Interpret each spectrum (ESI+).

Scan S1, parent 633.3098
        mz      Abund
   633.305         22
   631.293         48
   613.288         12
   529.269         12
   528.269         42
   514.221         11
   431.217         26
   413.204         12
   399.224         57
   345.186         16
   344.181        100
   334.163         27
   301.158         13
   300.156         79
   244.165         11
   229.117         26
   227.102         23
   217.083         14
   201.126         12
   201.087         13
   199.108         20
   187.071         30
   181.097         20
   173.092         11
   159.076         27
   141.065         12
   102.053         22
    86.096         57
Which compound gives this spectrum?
Tentative composition C26H45N6O12+. Estimated probability 0.51. It comes off at 1.8 min.
Peak assignments: 633.305 C26H45N6O12+ (precursor) | 529.269 C20H41N4O12+ | 528.269 C23H38N5O9+ | 514.221 C17H34N6O12+• | 431.217 C23H31N2O6+ | 344.181 C15H26N3O6+ | 300.156 C13H22N3O5+ | 244.165 C11H22N3O3+ | 227.102 C10H15N2O4+ | 201.126 C14H17O+ | 199.108 C9H15N2O3+ | 187.071 C7H11N2O4+ | 181.097 C9H13N2O2+ | 173.092 C7H13N2O3+ | 159.076 C6H11N2O3+ | 141.065 C6H9N2O2+ | 86.096 C5H12N+

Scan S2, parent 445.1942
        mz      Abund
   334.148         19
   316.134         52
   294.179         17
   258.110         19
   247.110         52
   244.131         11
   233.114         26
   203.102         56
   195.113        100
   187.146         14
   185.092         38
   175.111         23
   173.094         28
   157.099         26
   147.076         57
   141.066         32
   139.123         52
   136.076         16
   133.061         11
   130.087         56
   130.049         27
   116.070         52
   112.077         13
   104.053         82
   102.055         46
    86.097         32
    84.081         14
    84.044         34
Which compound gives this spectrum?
By mass alone: 139.123 C8H15N2+, 136.076 C8H10NO+, 130.087 C6H12NO2+, 116.070 C5H10NO2+, 102.055 C4H8NO2+, 86.097 C5H12N+, 84.081 C5H10N+, 84.044 C4H6NO+. Commonly read as 136.076 (tyrosine immonium), 86.097 (leucine or isoleucine immonium), 84.044 (glutamate or glutamine fragment), though other structures fit. It comes off at 1.8 min.

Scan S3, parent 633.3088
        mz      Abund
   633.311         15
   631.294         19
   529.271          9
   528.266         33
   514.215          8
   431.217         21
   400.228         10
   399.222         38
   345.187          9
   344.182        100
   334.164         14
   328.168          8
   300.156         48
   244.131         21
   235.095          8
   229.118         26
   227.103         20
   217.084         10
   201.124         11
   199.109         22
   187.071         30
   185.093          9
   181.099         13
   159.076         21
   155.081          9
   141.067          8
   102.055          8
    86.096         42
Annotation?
Tentative composition C26H45N6O12+. Estimated probability 0.51. It comes off at 1.8 min.
Peak assignments: 633.311 C26H45N6O12+ (precursor) | 528.266 C23H38N5O9+ | 514.215 C21H32N5O10+ | 431.217 C23H31N2O6+ | 344.182 C15H26N3O6+ | 300.156 C13H22N3O5+ | 217.084 C9H9N6O+ | 201.124 C9H17N2O3+ | 199.109 C12H13N3+• | 187.071 C7H11N2O4+ | 185.093 C8H13N2O3+ | 159.076 C6H11N2O3+ | 155.081 C7H11N2O2+ | 102.055 C4H8NO2+ | 86.096 C5H12N+

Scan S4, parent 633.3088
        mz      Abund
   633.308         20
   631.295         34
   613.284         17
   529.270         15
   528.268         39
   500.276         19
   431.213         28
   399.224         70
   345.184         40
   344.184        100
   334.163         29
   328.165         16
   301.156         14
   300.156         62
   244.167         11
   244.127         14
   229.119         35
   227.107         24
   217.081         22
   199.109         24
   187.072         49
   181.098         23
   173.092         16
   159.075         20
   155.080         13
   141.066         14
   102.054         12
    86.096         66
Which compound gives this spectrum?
Tentative composition C26H45N6O12+. Estimated probability 0.51. It comes off at 1.8 min.
Peak assignments: 633.308 C26H45N6O12+ (precursor) | 528.268 C23H38N5O9+ | 500.276 C25H36N6O5+• | 328.165 C18H22N3O3+ | 301.156 C17H21N2O3+ | 300.156 C13H22N3O5+ | 244.127 C8H16N6O3+• | 227.107 C15H15O2+ | 217.081 C8H13N2O5+ | 199.109 C12H13N3+• | 181.098 C9H13N2O2+ | 173.092 C7H13N2O3+ | 155.080 C5H9N5O+• | 141.066 C6H9N2O2+ | 102.054 C4H8NO2+ | 86.096 C5H12N+

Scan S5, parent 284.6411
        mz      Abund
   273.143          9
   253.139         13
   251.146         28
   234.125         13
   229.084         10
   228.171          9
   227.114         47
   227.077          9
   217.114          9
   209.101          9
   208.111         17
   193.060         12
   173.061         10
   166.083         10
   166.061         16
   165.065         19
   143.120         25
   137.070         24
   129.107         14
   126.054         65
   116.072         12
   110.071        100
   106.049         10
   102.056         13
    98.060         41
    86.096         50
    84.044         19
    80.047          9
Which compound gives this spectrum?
By mass alone: 84.044 C4H6NO+. Commonly read as 84.044 (glutamate or glutamine fragment), though other structures fit. It comes off at 1.8 min.

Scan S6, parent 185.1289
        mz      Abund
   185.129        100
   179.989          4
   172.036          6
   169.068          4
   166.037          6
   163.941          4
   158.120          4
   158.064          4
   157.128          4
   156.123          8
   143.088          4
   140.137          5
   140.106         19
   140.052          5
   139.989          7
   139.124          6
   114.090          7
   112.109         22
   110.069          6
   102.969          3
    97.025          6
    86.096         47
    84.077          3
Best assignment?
Likely formula C9H16N2O2 ([M+H]+, ion C9H17N2O2+). It comes off at 1.8 min.

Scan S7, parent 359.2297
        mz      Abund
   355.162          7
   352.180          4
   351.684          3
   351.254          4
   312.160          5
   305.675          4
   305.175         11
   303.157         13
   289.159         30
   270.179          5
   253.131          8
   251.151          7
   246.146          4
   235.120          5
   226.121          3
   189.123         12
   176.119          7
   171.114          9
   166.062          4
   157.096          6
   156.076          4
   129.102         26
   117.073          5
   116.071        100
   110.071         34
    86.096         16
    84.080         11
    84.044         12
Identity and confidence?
Likely formula C16H30N4O5 ([M+H]+, ion C16H31N4O5+). A better scan would help confirm this. Estimated probability 0.89. It comes off at 1.8 min.
Peak assignments: 305.175 C16H23N3O3+• | 270.179 C13H24N3O3+ (loss of C3H7NO2) | 189.123 C8H17N2O3+ | 176.119 C10H14N3+ | 166.062 C7H8N3O2+ | 157.096 C7H13N2O2+ | 156.076 C6H10N3O2+ | 129.102 C6H13N2O+ | 116.071 C5H10NO2+ | 110.071 C5H8N3+ | 86.096 C5H12N+ | 84.080 C5H10N+ | 84.044 C4H6NO+

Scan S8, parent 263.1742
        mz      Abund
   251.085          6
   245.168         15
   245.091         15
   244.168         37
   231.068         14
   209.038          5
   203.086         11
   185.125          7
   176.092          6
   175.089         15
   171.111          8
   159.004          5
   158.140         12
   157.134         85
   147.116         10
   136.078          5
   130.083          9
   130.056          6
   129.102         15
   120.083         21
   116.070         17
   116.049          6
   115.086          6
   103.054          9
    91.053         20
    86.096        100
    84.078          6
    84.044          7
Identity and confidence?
By mass alone: 157.134 C8H17N2O+, 147.116 C11H15+, 116.070 C5H10NO2+, 116.049 C8H6N+, 115.086 C5H11N2O+, 103.054 C8H7+, 86.096 C5H12N+, 84.044 C4H6NO+. Commonly read as 86.096 (leucine or isoleucine immonium), though other structures fit. It comes off at 1.8 min.

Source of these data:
Species: Escherichia coli
Instrument: maXis 4G
Preparation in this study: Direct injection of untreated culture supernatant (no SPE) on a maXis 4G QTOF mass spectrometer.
This injection: setting: American Gut bloom isolates; material: culture supernatant; method: direct injection, maXis 4G; extract: untreated, no SPE
Title: AMG Bloom Attack untreated supernatant
Accession: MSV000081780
